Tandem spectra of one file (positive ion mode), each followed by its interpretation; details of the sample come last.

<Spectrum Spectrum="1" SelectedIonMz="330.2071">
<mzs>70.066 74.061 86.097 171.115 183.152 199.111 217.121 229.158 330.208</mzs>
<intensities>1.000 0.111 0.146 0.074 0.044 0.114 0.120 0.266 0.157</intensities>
<label>"C4H8N+" "" "" "" "" "" "C14H17O2+" "" "C20H28NO3+ (precursor)"</label>
</Spectrum>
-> Tentative composition C20H28NO3+. A better scan would help confirm this. (p = 0.72). Eluted at 3.3 min.

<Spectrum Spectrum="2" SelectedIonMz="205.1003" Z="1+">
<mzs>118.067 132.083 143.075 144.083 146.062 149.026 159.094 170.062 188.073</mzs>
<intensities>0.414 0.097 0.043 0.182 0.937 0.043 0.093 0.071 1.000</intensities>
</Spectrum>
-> Tentative composition C16H13+. May be an in-source fragment. Some main peaks are unassigned, so the spectrum may be mixed. Eluted at 3.3 min.

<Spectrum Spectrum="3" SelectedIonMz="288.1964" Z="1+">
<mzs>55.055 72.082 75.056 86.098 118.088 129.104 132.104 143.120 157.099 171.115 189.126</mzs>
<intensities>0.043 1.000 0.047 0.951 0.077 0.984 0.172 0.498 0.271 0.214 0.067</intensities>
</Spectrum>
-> Tentative composition C18H26NO2+. This spectrum alone may not be enough to confirm it. Some main peaks are unassigned, so the spectrum may be mixed. Eluted at 3.7 min.

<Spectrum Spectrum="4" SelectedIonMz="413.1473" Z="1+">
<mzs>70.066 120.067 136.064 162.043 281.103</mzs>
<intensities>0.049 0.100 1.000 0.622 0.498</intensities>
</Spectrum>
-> Reads as metal adduct ion. (p = 0.58). Eluted at 3.2 min.

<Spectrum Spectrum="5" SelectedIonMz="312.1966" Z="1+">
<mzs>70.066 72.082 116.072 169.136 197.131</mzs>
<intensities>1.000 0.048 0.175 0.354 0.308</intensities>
<label>"C4H8N+" "C4H10N+" "" "" ""</label>
</Spectrum>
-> Tentative composition C20H26NO2+. May be an in-source fragment. (p = 0.74). Eluted at 3.2 min.

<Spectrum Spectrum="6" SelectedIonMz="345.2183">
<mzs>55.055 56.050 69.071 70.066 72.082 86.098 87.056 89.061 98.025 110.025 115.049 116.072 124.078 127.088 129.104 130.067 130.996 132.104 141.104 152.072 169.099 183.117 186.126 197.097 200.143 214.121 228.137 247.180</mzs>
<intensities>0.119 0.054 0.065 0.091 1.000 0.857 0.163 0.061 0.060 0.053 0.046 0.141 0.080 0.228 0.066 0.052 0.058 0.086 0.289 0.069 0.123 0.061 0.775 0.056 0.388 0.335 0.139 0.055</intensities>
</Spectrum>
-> Tentative composition C20H29N2O3+. A better scan would help confirm this. Eluted at 3.6 min.

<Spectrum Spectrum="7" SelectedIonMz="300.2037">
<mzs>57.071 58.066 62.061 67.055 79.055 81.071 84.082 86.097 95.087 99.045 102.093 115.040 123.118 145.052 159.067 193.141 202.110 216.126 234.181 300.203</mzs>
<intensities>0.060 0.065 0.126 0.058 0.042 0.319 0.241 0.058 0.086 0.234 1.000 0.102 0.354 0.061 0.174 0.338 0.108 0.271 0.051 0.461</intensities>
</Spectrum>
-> Tentative composition C12H30NO7+. A better scan would help confirm this. Eluted at 3.7 min.

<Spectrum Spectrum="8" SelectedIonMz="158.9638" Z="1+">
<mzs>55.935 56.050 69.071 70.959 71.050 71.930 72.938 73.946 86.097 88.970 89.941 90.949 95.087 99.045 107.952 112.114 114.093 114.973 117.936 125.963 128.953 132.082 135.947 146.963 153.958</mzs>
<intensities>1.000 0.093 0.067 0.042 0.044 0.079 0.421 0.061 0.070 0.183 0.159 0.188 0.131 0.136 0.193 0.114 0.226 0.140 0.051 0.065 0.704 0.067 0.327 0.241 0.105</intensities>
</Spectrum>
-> Reads as inorganic or metal-containing ion. (p = 0.80). Eluted at 3.3 min.

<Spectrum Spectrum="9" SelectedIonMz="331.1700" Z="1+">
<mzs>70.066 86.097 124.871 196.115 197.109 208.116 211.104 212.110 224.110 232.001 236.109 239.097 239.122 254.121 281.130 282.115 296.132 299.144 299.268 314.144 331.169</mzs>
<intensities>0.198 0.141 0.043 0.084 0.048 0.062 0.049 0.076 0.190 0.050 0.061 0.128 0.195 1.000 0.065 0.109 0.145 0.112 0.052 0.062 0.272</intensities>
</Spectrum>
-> Precursor loses CH4O to 299.144, H2O + NH3 to 296.132. Candidate ion formulas, none certain: C15H27N2O4S+ (64% of fragment height). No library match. Eluted at 3.6 min.

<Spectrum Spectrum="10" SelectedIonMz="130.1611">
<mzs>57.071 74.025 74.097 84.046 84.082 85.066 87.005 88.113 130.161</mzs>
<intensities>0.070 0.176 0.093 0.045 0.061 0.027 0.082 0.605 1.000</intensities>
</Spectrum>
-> Precursor loses C3H6 to 88.113, C4H8 to 74.097. No confident formula. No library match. Eluted at 3.7 min.

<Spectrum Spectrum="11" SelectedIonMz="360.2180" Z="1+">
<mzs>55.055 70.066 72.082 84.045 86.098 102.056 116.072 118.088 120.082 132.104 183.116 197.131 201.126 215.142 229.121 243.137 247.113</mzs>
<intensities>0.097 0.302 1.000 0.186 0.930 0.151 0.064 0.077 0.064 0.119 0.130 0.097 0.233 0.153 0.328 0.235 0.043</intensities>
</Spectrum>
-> Tentative composition C21H30NO4+. This spectrum alone may not be enough to confirm it. Eluted at 3.7 min.

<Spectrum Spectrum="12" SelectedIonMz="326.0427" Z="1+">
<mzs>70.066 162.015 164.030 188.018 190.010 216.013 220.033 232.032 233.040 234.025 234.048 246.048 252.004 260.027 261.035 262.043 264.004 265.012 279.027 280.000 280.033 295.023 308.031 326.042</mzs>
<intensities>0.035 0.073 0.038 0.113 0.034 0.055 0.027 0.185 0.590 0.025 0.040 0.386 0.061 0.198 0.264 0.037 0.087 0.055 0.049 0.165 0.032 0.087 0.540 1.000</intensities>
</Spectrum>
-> Precursor loses H2O to 308.031, C2H6O to 280.000. No confident formula. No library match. Eluted at 3.1 min.

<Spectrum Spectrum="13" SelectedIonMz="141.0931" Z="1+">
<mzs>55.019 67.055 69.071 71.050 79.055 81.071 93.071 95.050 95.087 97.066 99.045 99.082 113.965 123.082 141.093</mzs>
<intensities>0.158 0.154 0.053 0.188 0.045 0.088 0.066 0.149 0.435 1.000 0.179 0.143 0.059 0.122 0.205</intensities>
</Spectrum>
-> Precursor loses C2H2O to 99.082, C3H6 to 99.045, CH2O2 to 95.087, C2H6O to 95.050. No confident formula. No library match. Eluted at 3.3 min.

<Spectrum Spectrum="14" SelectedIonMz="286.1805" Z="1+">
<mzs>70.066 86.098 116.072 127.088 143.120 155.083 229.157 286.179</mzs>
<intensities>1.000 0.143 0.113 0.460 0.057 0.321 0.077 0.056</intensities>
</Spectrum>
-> Tentative composition C18H24NO2+. Another ion of the same compound would help confirm this. Eluted at 3.5 min.

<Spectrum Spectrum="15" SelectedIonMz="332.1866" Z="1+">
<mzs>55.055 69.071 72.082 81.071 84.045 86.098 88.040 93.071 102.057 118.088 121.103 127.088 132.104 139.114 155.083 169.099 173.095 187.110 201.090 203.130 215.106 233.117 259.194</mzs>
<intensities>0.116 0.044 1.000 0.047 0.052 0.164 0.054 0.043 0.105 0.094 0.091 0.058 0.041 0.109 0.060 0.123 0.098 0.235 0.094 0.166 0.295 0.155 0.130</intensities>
<label>"C4H7+" "" "C4H10N+" "" "" "" "" "" "" "" "" "" "" "" "" "" "" "" "C13H13O2+" "C13H17NO+•" "" "C14H17O3+" "C17H25NO+•"</label>
</Spectrum>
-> Tentative composition C19H26NO4+. (p = 0.53). Eluted at 3.3 min.

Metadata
Organism: Mus musculus
Acquired on: Q Exactive
Study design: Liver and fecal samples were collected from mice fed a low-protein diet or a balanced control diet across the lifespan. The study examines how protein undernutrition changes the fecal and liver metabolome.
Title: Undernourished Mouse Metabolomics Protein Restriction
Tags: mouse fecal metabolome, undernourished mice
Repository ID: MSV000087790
